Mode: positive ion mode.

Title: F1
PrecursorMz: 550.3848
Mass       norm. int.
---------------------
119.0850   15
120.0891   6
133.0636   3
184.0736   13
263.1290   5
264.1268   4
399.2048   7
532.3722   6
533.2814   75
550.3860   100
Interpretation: The ion is C28H57NO7P+. It comes off at 164 s.

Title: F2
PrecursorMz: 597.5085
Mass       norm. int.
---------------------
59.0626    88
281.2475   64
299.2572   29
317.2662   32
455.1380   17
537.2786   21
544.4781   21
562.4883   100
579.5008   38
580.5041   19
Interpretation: Tentative composition C36H69O6+. It comes off at 178 s.

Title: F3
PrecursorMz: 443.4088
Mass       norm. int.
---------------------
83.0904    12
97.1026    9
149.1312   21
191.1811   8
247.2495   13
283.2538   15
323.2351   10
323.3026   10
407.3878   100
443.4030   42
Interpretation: Tentative composition C27H55O4+. Estimated probability 0.86. It comes off at 182 s.
Structure candidates for C27H54O4 [M+H]+, most likely first: 2,27-dihydroxyheptacosanoic acid, O=C(O)C(O)CCCCCCCCCCCCCCCCCCCCCCCCCO (8%); 10,13-dihydroxyheptacosanoic acid, CCCCCCCCCCCCCCC(O)CCC(O)CCCCCCCCC(=O)O (5%); 11,14-dihydroxyheptacosanoic acid, CCCCCCCCCCCCCC(O)CCC(O)CCCCCCCCCC(=O)O (4%); 12,15-dihydroxyheptacosanoic acid, CCCCCCCCCCCCC(O)CCC(O)CCCCCCCCCCC(=O)O (4%); none of these (79%)
Fragment ions: m/z 407.3878 C27H51O2+ (2 H2O lost)

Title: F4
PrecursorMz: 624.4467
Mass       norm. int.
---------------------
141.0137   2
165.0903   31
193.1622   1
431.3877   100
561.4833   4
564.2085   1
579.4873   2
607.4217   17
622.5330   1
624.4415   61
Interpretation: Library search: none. Ranked ion formulas (unconfirmed): C35H62NO8+ 0.80. If right, neutral C35H58O8, [M+NH4]+. Assuming C35H62NO8+: assigned ions: 607.4217 C35H59O8+, 431.3877 C29H51O2+, 165.0903 C10H13O2+. Mass differences fit NH3 to 607.4217. It comes off at 192 s.

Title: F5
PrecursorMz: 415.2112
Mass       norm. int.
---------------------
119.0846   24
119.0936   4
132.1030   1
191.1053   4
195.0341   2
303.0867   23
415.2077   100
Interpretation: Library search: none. Ranked ion formulas (unconfirmed): C25H27N4O2+ 0.23. Small ions: 132.1030 C6H14NO2+. It comes off at 196 s.

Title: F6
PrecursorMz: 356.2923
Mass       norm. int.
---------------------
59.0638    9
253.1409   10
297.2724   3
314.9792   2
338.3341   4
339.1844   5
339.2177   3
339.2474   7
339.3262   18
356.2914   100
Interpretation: Tentative composition C22H39NNaO+. Another ion of the same compound would help confirm this. It comes off at 204 s.

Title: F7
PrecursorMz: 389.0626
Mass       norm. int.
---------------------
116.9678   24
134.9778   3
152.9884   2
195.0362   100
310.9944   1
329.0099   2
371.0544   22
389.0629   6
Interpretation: Possibly a dimer of the ion at 195.0362. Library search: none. No formula scored well. Mass differences fit H2O to 371.0544. It comes off at 208 s.

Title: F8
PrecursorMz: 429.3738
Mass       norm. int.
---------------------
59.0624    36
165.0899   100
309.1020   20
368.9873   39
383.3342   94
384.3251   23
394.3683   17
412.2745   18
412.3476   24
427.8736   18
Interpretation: Tentative composition C29H49O2+. A better scan would help confirm this. It comes off at 225 s.

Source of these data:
Organism or sample type: Homo sapiens
Time: baseline
Treatment: before aromatase inhibitor therapy
Method: positive mode
Clinical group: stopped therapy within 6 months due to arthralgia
Material: serum
Data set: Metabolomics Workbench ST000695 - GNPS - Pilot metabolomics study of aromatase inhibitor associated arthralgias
